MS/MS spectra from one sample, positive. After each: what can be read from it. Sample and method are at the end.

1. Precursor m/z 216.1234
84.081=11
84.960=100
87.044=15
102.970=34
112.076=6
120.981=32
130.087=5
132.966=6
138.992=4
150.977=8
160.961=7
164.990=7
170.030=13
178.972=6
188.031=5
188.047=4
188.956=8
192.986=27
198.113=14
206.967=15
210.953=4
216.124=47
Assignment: Composition C10H18NO4+; not identified further. This scan alone may not settle the call. Much of the strong signal is not assigned to this ion. Elutes at 0.8 min.

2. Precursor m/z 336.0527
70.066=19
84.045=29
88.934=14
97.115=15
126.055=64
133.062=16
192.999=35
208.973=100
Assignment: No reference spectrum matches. No formula scored well. Small ions: 126.055 C6H8NO2+, 84.045 C4H6NO+, 70.066 C4H8N+. Elutes at 1.1 min.

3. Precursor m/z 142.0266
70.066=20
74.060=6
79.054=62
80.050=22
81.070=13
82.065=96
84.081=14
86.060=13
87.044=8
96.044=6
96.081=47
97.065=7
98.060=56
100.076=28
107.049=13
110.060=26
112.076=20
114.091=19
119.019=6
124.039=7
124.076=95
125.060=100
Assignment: Ion formula probably C4H9KNO2+. Another ion of the same compound would help confirm this. Elutes at 1.1 min.

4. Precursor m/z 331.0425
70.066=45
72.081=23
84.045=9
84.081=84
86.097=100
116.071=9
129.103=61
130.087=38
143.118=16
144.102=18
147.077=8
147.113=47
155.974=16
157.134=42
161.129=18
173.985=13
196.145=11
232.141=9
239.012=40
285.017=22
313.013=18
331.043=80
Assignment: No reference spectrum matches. Tentative formulas, best first: C12H15N2O5S2+, score 0.21. Small ions: 147.113 C6H15N2O2+, 130.087 C6H12NO2+, 129.103 C6H13N2O+, 116.071 C5H10NO2+, 86.097 C5H12N+, 84.081 C5H10N+, 84.045 C4H6NO+, 72.081 C4H10N+, 70.066 C4H8N+. Elutes at 1.3 min.

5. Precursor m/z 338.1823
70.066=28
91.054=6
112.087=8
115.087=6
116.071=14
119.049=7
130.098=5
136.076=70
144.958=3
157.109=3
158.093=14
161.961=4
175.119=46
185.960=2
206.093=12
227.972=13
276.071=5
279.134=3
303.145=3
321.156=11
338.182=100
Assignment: [M+H]+ of C15H23N5O4; probably Kyotorphin, N=C(N)NCCCC(NC(=O)C(N)Cc1ccc(O)cc1)C(=O)O or a near isomer. Class: Carboxylic acids and derivatives. Confidence 0.80. Elutes at 1.5 min.
Ranked candidates for C15H23N5O4 [M+H]+: Kyotorphin, N=C(N)NCCCC(NC(=O)C(N)Cc1ccc(O)cc1)C(=O)O: 0.80; none of these: 0.20
Assigned peaks: 338.182 precursor; 321.156 C15H21N4O4+ loss of NH3; 303.145 C15H19N4O3+ loss of H2O + NH3; 206.093 C10H12N3O2+ loss of C5H12N2O2; 175.119 C6H15N4O2+ loss of C9H9NO2; 158.093 C6H12N3O2+ loss of C9H12N2O2; 157.109 C6H13N4O+ loss of C9H11NO3; 136.076 C8H10NO+; 130.098 C5H12N3O+; 119.049 C8H7O+; 116.071 C5H10NO2+; 115.087 C5H11N2O+; 112.087 C5H10N3+; 91.054 C7H7+; 70.066 C4H8N+

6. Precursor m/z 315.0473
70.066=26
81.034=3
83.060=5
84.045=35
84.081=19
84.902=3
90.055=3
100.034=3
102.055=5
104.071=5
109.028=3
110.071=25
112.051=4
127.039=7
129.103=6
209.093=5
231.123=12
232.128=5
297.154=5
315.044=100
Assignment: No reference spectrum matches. No formula scored well. Small ions: 127.039 C6H7O3+, 110.071 C5H8N3+, 104.071 C4H10NO2+, 102.055 C4H8NO2+, 90.055 C3H8NO2+, 84.081 C5H10N+, 84.045 C4H6NO+, 83.060 C4H7N2+, 81.034 C5H5O+, 70.066 C4H8N+. Elutes at 1.5 min.

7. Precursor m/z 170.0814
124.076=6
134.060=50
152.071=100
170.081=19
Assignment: Likely pyridoxine, Cc1ncc(CO)c(CO)c1O (C8H11NO3, [M+H]+). Class: Pyridines and derivatives. Confidence 0.90. Elutes at 1.7 min.
Ranked candidates for C8H11NO3 [M+H]+: pyridoxine, Cc1ncc(CO)c(CO)c1O: 0.90; none of these: 0.10
Assigned peaks: 170.081 precursor; 152.071 C8H10NO2+ loss of H2O; 134.060 C8H8NO+ loss of 2 H2O; 124.076 C7H10NO+ loss of CH2O2

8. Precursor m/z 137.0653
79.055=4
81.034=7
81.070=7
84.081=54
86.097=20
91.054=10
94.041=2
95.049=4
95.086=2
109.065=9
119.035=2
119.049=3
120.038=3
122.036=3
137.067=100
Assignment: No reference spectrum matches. No formula scored well. Elutes at 2.5 min.

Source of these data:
Source: Solanum lycopersicum
MS platform: Q Exactive
Material: Skin
Extract: methanol-water (1:1)
Method: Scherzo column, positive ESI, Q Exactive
Title: Tomato Endophyte Positive Mode
Tags: Tomato, Endophyte
MassIVE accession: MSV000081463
